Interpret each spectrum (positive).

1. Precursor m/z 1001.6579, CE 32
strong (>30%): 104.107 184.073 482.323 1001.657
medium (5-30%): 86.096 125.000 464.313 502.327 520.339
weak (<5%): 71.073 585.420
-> Fragments with one fitting formula: 104.107 C5H14NO+, 86.096 C5H12N+. Commonly read as 104.107 (choline), though other structures fit. Formula: undetermined. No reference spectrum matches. Retention 274 s.

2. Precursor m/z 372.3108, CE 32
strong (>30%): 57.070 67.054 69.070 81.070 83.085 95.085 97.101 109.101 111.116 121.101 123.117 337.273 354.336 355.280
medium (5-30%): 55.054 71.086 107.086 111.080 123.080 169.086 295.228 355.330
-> Ion C21H42NO4+, likely [M+NH4]+ of C21H38O4; structure open. Confidence 0.95. The spectrum may be mixed. Retention 269 s.
Annotated peaks: 337.273 C21H37O3+ (loss of H2O + NH3); 295.228 C18H31O3+ (loss of C3H11NO); 169.086 C9H13O3+; 111.116 C8H15+; 111.080 C7H11O+; 109.101 C8H13+; 107.086 C8H11+; 97.101 C7H13+; 95.085 C7H11+; 83.085 C6H11+; 81.070 C6H9+; 71.086 C5H11+; 69.070 C5H9+; 67.054 C5H7+; 57.070 C4H9+; 55.054 C4H7+

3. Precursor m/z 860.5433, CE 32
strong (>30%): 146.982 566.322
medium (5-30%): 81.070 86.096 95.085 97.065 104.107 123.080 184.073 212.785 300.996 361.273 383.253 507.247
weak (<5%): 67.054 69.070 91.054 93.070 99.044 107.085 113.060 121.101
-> Fragments with one fitting formula: 104.107 C5H14NO+, 95.085 C7H11+, 86.096 C5H12N+, 81.070 C6H9+. Formula: undetermined. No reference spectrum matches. Retention 250 s.

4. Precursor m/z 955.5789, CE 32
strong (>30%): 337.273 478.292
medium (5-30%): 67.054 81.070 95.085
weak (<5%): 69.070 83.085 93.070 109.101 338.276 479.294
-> Tentative composition C46H89N2O14P2+. Likely class: Glycerophospholipids. Confidence 0.82. Retention 265 s.
Annotated peaks: 337.273 C21H37O3+; 95.085 C7H11+; 81.070 C6H9+; 69.070 C5H9+; 67.054 C5H7+

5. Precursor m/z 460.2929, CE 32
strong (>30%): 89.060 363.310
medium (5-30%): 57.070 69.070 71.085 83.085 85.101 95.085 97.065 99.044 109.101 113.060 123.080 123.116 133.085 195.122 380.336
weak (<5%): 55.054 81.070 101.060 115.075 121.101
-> [M+NH4]+ of C20H42O8S; a weak lead is CCCCCCCCCCCCOCCOCCOCCOCCOS(=O)(=O)O or something close to it. Likely class: Organic sulfuric acids and derivatives. Confidence 0.51. Retention 253 s.
Possible structures for C20H42O8S [M+NH4]+ (probability): CCCCCCCCCCCCOCCOCCOCCOCCOS(=O)(=O)O, p=0.51; other, p=0.49
Annotated peaks: 363.310 C20H43O5+ (loss of H3NO3S); 195.122 C8H19O5+; 133.085 C6H13O3+; 115.075 C6H11O2+; 113.060 C6H9O2+; 109.101 C8H13+; 101.060 C5H9O2+; 99.044 C5H7O2+; 97.065 C6H9O+; 95.085 C7H11+; 89.060 C4H9O2+; 85.101 C6H13+; 83.085 C6H11+; 81.070 C6H9+; 71.085 C5H11+; 69.070 C5H9+; 57.070 C4H9+

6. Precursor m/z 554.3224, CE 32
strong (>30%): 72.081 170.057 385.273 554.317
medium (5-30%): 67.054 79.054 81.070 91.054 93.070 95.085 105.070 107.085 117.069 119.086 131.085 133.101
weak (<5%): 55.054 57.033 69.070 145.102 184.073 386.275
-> Formula candidates: C29H49NO7P+ 0.76; C31H44N3O6+ 0.18. The first would be C29H48NO7P as [M+H]+. Under C29H49NO7P+: fragments: 184.073 C5H15NO4P+, 170.057 C4H13NO4P+, 145.102 C11H13+, 133.101 C10H13+, 131.085 C10H11+, 119.086 C9H11+, 117.069 C9H9+, 107.085 C8H11+, 105.070 C8H9+, 95.085 C7H11+, 93.070 C7H9+, 91.054 C7H7+, 81.070 C6H9+, 79.054 C6H7+, 72.081 C4H10N+, 67.054 C5H7+. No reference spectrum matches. Retention 248 s.

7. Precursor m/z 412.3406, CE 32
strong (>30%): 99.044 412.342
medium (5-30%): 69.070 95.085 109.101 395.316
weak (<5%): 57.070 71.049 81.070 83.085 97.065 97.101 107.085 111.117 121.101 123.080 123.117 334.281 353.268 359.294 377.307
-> The ion is C24H46NO4+. Likely class: Fatty Acyls. This scan alone may not settle the call. Confidence 0.97. Retention 275 s.
Annotated peaks: 412.342 precursor; 395.316 C24H43O4+ (loss of NH3); 109.101 C8H13+; 99.044 C5H7O2+; 95.085 C7H11+; 71.049 C4H7O+; 69.070 C5H9+

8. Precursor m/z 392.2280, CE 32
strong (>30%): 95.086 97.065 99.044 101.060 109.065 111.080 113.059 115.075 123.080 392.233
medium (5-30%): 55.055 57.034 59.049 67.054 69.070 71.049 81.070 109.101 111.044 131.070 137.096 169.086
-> Formula candidates: C18H34NO8+ 0.78; C22H34NO3S+ 0.10. Under C18H34NO8+: main product ions: 169.086 C9H13O3+, 137.096 C9H13O+, 131.070 C6H11O3+, 115.075 C6H11O2+, 113.059 C6H9O2+, 111.080 C7H11O+, 111.044 C6H7O2+, 109.101 C8H13+, 109.065 C7H9O+, 101.060 C5H9O2+, 99.044 C5H7O2+, 97.065 C6H9O+, 95.086 C7H11+, 81.070 C6H9+, 71.049 C4H7O+, 69.070 C5H9+, 67.054 C5H7+, 59.049 C3H7O+, 57.034 C3H5O+, 55.055 C4H7+. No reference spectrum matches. Retention 231 s.

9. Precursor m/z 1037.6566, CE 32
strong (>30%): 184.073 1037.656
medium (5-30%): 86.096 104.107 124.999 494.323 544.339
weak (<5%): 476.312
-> Fragments with one fitting formula: 104.107 C5H14NO+, 86.096 C5H12N+. Commonly read as 104.107 (choline), though other structures fit. Formula: undetermined. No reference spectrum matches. Retention 249 s.

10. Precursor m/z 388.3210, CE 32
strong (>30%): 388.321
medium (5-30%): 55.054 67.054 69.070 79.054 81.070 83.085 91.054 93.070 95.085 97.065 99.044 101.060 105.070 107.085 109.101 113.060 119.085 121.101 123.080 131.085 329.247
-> Probably FA 20:5 ester of choline, C25H42NO2, as [M]+. Confidence 0.71. The spectrum may be mixed. Retention 228 s.
Annotated peaks: 388.321 precursor; 329.247 C22H33O2+ (loss of C3H9N); 131.085 C10H11+; 119.085 C9H11+; 113.060 C6H9O2+; 109.101 C8H13+; 107.085 C8H11+; 105.070 C8H9+; 101.060 C5H9O2+; 99.044 C5H7O2+; 97.065 C6H9O+; 95.085 C7H11+; 93.070 C7H9+; 91.054 C7H7+; 83.085 C6H11+; 81.070 C6H9+; 79.054 C6H7+; 69.070 C5H9+; 67.054 C5H7+; 55.054 C4H7+

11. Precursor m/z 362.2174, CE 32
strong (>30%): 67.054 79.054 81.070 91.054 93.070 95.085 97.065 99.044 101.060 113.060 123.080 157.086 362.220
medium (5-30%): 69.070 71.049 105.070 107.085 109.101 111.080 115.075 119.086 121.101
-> Formula candidates: C17H32NO7+ 0.81. Under C17H32NO7+: peaks explained: 157.086 C8H13O3+, 119.086 C9H11+, 115.075 C6H11O2+, 113.060 C6H9O2+, 111.080 C7H11O+, 109.101 C8H13+, 107.085 C8H11+, 105.070 C8H9+, 101.060 C5H9O2+, 99.044 C5H7O2+, 97.065 C6H9O+, 95.085 C7H11+, 93.070 C7H9+, 91.054 C7H7+, 81.070 C6H9+, 79.054 C6H7+, 71.049 C4H7O+, 69.070 C5H9+, 67.054 C5H7+. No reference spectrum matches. The spectrum may be mixed. Retention 282 s.

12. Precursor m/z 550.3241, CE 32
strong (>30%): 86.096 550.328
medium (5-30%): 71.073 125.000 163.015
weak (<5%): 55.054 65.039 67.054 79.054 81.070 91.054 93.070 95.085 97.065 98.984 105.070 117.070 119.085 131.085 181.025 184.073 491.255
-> Fragments with one fitting formula: 105.070 C8H9+, 93.070 C7H9+, 91.054 C7H7+, 86.096 C5H12N+, 79.054 C6H7+, 67.054 C5H7+. Formula: undetermined. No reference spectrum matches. Retention 238 s.

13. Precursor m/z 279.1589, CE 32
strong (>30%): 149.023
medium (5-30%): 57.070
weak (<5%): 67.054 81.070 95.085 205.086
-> [M+H]+ of C16H22O4; a weak lead is Dibutyl phthalate, CCCCOC(=O)c1ccccc1C(=O)OCCCC or something close to it. Likely class: Benzene and substituted derivatives. Confidence 0.67. Retention 241 s.
Possible structures for C16H22O4 [M+H]+ (probability): Dibutyl phthalate, CCCCOC(=O)c1ccccc1C(=O)OCCCC, p=0.67; Diisobutyl phthalate, CC(C)COC(=O)c1ccccc1C(=O)OCC(C)C, p=0.08; other, p=0.25
Annotated peaks: 149.023 C8H5O3+; 57.070 C4H9+

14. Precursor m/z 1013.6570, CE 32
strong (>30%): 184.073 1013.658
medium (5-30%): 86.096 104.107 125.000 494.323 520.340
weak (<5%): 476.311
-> Fragments with one fitting formula: 104.107 C5H14NO+, 86.096 C5H12N+. Commonly read as 104.107 (choline), though other structures fit. Formula: undetermined. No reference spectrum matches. Retention 255 s.

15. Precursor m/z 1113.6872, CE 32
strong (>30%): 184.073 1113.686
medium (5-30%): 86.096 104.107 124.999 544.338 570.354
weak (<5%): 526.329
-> Fragments with one fitting formula: 104.107 C5H14NO+, 86.096 C5H12N+. Commonly read as 104.107 (choline), though other structures fit. Formula: undetermined. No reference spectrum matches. Retention 263 s.

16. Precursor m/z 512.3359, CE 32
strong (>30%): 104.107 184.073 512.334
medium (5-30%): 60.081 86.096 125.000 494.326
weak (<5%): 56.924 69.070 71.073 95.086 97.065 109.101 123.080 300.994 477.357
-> Tentatively the lipid LPC 16:0;O (C24H50NO8P, [M+H]+). Confidence 0.97. Retention 254 s.
Annotated peaks: 512.334 precursor; 494.326 C24H49NO7P+ (loss of H2O); 184.073 C5H15NO4P+; 125.000 C2H6O4P+; 104.107 C5H14NO+; 86.096 C5H12N+; 60.081 C3H10N+

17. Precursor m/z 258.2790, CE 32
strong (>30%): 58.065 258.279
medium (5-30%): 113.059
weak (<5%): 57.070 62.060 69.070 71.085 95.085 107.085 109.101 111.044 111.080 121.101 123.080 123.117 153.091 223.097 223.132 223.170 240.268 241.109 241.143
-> Tentative composition C16H36NO+. Confidence 0.80. Retention 240 s.
Annotated peaks: 258.279 precursor; 240.268 C16H34N+ (loss of H2O); 109.101 C8H13+; 95.085 C7H11+; 62.060 C2H8NO+; 58.065 C3H8N+; 57.070 C4H9+

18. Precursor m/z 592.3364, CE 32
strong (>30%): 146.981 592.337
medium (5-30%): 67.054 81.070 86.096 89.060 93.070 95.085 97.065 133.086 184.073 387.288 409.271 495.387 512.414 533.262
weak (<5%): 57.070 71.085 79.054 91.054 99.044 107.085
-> Probably LPC 22:5, C30H52NO7P, as [M+Na]+. This scan alone may not settle the call. Confidence 0.76. Retention 261 s.
Annotated peaks: 592.337 precursor; 533.262 C27H43NaO7P+ (loss of C3H9N); 146.981 C2H5NaO4P+; 107.085 C8H11+; 99.044 C5H7O2+; 97.065 C6H9O+; 95.085 C7H11+; 93.070 C7H9+; 91.054 C7H7+; 86.096 C5H12N+; 81.070 C6H9+; 79.054 C6H7+; 71.085 C5H11+; 67.054 C5H7+; 57.070 C4H9+

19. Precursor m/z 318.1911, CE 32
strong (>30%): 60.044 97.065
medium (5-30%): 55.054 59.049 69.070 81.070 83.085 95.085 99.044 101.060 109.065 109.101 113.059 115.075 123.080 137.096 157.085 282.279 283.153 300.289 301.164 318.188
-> The ion is C15H28NO6+. This scan alone may not settle the call. Confidence 0.94. The spectrum may be mixed. Retention 261 s.
Annotated peaks: 318.188 precursor; 301.164 C15H25O6+ (loss of NH3); 283.153 C15H23O5+ (loss of H2O + NH3); 157.085 C8H13O3+; 137.096 C9H13O+; 115.075 C6H11O2+; 113.059 C6H9O2+; 109.101 C8H13+; 109.065 C7H9O+; 101.060 C5H9O2+; 99.044 C5H7O2+; 97.065 C6H9O+; 95.085 C7H11+; 83.085 C6H11+; 81.070 C6H9+; 69.070 C5H9+; 59.049 C3H7O+; 55.054 C4H7+

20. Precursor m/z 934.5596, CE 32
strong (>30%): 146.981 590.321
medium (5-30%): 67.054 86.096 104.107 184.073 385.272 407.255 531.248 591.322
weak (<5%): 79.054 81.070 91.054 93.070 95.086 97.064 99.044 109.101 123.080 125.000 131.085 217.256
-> Fragments with one fitting formula: 104.107 C5H14NO+, 86.096 C5H12N+, 67.054 C5H7+. Formula: undetermined. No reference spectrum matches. Retention 240 s.

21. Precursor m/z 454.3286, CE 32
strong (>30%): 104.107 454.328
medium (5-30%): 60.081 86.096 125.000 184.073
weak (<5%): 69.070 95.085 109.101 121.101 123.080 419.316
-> Probably LPC O-14:0, C22H48NO6P, as [M+H]+. Confidence 0.80. Retention 264 s.
Annotated peaks: 454.328 precursor; 184.073 C5H15NO4P+; 125.000 C2H6O4P+; 104.107 C5H14NO+; 86.096 C5H12N+; 60.081 C3H10N+

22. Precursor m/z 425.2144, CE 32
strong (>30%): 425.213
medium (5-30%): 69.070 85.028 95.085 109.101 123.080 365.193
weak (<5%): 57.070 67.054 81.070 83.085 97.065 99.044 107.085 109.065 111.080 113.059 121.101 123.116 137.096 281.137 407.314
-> Tentative composition C20H34NaO8+. This scan alone may not settle the call. Confidence 0.71. Retention 282 s.
Annotated peaks: 425.213 precursor; 365.193 C18H30NaO6+ (loss of C2H4O2); 137.096 C9H13O+; 113.059 C6H9O2+; 111.080 C7H11O+; 109.101 C8H13+; 109.065 C7H9O+; 107.085 C8H11+; 99.044 C5H7O2+; 97.065 C6H9O+; 95.085 C7H11+; 85.028 C4H5O2+; 83.085 C6H11+; 81.070 C6H9+; 69.070 C5H9+; 67.054 C5H7+; 57.070 C4H9+

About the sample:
Source: Mus musculus
Mass spectrometer: Thermo Q Exactive HF hybrid Orbitrap
Material: liver
Medium: standard chow diet
Data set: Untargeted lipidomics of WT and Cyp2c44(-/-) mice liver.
